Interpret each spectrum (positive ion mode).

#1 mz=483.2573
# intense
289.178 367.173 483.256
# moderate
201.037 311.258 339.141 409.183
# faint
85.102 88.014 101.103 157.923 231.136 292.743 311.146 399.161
Tentative formulas, best first: C23H40NaO9+, score 0.16. Retention 6.9 min.

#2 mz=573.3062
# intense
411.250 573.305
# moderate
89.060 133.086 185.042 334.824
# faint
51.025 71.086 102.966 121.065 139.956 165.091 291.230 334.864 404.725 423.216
By mass alone: 133.086 C6H13O3+, 121.065 C8H9O+, 89.060 C4H9O2+, 71.086 C5H11+. Retention 6.9 min.

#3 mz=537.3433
# intense
285.221 [C20H29O+] 303.232 [C20H31O2+] 465.285 [C26H41O7+ (C4H8O lost)]
# moderate
123.117 [C9H15+] 463.269 [C26H39O7+ (C4H10O lost)]
# faint
85.029 [C4H5O2+] 97.029 [C5H5O2+] 127.039 [C6H7O3+] 145.050 [C6H9O4+] 163.112 [C11H15O+] 215.143 [C15H19O+] 229.158 [C16H21O+] 267.210 283.206 [C20H27O+] 299.062 301.216 [C20H29O2+] 334.868 334.909
Tentative composition C30H49O8+. Retention 7.0 min.

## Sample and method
Organism or sample type: Pinus banksiana
Acquired on: Orbitrap Fusion
Sample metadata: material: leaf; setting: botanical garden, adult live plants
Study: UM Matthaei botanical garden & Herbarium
